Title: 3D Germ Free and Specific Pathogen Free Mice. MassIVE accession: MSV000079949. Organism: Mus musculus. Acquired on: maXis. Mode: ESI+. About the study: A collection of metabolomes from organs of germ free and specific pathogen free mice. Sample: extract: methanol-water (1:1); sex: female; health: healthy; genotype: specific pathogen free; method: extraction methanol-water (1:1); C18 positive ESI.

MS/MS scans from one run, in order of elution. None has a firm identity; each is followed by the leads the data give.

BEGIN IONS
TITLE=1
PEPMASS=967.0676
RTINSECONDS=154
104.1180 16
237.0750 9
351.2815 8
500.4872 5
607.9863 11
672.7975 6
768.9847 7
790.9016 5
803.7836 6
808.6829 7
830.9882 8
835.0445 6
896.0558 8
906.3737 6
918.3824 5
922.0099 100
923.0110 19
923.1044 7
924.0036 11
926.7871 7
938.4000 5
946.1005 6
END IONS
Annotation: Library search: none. Formula: undetermined. Neutral losses: C2H7N to 922.0099. Low-mass fragments fit 104.1180 C4H14N3+.

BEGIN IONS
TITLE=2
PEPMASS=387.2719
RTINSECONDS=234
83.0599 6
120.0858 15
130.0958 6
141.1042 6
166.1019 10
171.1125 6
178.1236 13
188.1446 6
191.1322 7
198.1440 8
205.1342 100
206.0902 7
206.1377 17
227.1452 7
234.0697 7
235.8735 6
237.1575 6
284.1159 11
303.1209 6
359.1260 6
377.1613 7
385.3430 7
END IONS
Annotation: The ion is C20H36N4NaO2+. This scan alone may not settle the call. Estimated probability 0.95.
Peaks:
237.1575 C11H22N2NaO2+
206.0902 C8H13N3NaO2+
205.1342 C12H17N2O+
178.1236 C11H16NO+
171.1125 C8H15N2O2+
83.0599 C4H7N2+

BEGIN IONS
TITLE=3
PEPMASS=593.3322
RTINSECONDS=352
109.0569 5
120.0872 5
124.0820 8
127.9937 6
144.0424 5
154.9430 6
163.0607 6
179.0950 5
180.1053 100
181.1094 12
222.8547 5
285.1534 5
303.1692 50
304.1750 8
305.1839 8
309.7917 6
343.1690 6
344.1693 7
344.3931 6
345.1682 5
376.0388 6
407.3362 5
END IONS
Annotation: Likely formula C33H44N4O6 ([M+H]+, ion C33H45N4O6+).

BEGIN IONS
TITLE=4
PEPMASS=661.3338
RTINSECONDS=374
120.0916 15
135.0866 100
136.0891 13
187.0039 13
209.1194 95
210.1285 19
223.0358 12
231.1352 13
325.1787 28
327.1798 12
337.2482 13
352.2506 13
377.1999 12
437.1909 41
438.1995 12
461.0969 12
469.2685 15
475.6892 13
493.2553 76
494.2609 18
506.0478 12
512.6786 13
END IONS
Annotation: Ion formula probably C39H49O9+. This scan alone may not settle the call. Some main peaks are unassigned, so the spectrum may be mixed.

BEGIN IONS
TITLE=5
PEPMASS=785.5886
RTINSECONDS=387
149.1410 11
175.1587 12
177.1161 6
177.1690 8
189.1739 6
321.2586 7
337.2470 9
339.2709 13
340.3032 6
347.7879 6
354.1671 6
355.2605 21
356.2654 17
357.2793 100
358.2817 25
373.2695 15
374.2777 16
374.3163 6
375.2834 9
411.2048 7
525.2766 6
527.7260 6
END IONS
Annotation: Ion formula probably C48H81O8+.

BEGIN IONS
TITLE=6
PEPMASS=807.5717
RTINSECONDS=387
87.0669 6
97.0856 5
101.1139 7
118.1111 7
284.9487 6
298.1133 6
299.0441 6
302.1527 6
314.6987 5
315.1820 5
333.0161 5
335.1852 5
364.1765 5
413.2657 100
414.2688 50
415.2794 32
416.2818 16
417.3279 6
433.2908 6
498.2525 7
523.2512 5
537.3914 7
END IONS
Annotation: Ion formula probably C48H80NaO8+. Estimated probability 0.83.
Peaks:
415.2794 C24H40NaO4+
413.2657 C24H38NaO4+
335.1852 C19H27O5+
315.1820 C16H27O6+

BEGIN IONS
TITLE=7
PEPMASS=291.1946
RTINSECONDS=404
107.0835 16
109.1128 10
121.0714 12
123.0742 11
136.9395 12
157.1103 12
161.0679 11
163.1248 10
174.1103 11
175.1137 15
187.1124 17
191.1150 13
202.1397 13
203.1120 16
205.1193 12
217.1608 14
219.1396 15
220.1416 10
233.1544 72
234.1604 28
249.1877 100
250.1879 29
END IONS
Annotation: Ion formula probably C18H27O3+. Some main peaks are unassigned, so the spectrum may be mixed.

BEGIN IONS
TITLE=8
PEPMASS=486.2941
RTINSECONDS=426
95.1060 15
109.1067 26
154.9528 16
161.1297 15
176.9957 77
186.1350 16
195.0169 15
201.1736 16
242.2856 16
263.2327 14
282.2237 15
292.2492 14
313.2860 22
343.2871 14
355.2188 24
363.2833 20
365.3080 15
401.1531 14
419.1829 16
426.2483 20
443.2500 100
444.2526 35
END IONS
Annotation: Ion formula probably C23H46NNaO6P+.
